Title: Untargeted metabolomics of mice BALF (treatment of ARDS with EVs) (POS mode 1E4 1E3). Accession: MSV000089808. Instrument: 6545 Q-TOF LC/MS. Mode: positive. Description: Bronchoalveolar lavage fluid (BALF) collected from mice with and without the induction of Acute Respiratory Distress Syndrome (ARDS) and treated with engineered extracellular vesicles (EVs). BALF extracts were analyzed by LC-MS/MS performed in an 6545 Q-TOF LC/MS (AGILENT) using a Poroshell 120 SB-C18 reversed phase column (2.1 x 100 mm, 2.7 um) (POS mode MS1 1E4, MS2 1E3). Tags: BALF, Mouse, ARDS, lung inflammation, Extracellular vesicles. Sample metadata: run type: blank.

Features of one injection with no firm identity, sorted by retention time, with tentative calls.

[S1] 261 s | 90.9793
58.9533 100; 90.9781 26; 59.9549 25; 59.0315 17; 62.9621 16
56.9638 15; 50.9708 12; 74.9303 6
Likely inorganic or metal-containing ion. Confidence 0.80.

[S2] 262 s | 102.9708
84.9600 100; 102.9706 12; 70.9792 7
Likely inorganic or metal-containing ion. Confidence 0.80.

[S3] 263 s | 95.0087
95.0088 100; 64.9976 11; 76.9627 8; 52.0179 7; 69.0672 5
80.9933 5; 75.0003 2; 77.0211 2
Losses from the precursor: CH2O to 64.9976.

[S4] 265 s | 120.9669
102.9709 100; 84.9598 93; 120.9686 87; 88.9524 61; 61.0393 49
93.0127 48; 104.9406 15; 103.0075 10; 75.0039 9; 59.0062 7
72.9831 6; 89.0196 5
Likely inorganic or metal-containing ion. Confidence 0.80.

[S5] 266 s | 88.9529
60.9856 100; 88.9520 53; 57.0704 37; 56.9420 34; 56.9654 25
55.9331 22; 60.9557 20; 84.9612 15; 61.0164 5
Likely inorganic or metal-containing ion. Confidence 0.80.

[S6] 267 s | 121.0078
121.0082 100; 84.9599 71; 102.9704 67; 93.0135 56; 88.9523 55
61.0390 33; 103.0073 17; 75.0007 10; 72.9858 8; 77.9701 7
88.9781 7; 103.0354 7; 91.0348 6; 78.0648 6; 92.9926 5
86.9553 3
Likely inorganic or metal-containing ion. Confidence 0.80.

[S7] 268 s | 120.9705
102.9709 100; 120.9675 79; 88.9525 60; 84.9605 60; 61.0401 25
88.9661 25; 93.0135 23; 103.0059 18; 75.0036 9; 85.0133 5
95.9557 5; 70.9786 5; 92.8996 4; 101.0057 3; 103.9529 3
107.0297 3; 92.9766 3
Likely inorganic or metal-containing ion. Confidence 0.80.

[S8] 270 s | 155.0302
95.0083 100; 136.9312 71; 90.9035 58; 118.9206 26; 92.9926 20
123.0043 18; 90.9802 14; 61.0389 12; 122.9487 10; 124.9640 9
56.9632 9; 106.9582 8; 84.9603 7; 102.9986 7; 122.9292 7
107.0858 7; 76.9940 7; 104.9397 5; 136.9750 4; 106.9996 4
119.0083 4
Likely inorganic or metal-containing ion. A better scan would help confirm this. Confidence 0.78.

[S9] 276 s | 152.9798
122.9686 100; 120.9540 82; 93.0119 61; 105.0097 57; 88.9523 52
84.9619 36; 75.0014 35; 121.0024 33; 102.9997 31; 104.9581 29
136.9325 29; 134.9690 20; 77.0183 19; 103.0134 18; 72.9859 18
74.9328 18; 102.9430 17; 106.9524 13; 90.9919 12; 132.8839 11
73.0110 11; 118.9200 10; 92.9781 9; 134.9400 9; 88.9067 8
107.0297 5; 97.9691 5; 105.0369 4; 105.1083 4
Likely inorganic or metal-containing ion. Confidence 0.80.

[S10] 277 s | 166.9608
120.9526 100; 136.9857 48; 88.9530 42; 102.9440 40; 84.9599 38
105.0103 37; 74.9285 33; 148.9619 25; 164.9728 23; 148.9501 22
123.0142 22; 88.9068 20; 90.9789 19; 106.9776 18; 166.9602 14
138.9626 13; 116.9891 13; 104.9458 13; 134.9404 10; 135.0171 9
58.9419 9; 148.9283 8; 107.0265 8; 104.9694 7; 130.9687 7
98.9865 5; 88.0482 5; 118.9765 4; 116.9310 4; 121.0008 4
Likely inorganic or metal-containing ion. Confidence 0.80.

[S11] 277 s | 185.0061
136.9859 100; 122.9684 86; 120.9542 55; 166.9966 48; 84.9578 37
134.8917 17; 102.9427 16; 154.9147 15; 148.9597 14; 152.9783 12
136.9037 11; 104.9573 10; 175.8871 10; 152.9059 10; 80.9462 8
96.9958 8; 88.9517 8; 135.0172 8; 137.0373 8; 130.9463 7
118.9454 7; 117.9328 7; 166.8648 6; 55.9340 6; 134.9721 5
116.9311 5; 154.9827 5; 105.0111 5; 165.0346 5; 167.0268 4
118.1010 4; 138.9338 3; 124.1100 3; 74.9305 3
Likely inorganic or metal-containing ion. Confidence 0.80.

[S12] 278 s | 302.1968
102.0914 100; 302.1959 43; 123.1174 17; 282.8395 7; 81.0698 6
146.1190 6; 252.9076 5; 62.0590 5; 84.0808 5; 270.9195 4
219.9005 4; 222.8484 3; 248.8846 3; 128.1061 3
[M+H]+ of C15H27NO5; best candidate, uncertain: CC1(C)CC(OC(=O)CCC(=O)O)CC(C)(C)N1CCO. Confidence 0.62.
Chance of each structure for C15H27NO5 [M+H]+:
- CC1(C)CC(OC(=O)CCC(=O)O)CC(C)(C)N1CCO: 62%
- CC1(C)CC(O)CC(C)(C)N1CCOC(=O)CCC(=O)O: 5%
- CCON1C(C)(C)CC(OC(=O)CCC(=O)O)CC1(C)C: 4%
- CC(O)N1C(C)(C)CC(OC(=O)CCC(=O)O)CC1(C)C: 3%
- something else: 26%

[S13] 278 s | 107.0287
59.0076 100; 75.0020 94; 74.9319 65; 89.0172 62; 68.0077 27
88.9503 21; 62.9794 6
Losses from the precursor: H2O to 89.0172, CH4O to 75.0020.

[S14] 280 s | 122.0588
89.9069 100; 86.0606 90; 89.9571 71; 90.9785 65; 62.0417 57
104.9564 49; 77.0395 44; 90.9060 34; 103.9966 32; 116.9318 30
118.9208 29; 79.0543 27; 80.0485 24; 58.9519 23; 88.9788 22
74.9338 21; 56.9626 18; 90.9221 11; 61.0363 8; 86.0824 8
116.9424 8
Losses from the precursor: C2H2O to 80.0485. Tentative composition C5H9NNaO+. This ion alone may not settle the call. Much of the strong signal is not assigned to this ion.

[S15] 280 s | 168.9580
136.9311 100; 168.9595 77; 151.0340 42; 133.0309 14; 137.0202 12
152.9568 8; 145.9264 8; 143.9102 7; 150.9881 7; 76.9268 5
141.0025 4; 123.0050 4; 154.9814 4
Likely inorganic or metal-containing ion. A better scan would help confirm this. Confidence 0.78.

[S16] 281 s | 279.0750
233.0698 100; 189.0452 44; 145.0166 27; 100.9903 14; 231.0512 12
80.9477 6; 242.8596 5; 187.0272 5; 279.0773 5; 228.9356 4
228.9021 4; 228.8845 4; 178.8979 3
Likely metal adduct ion. Confidence 0.82.
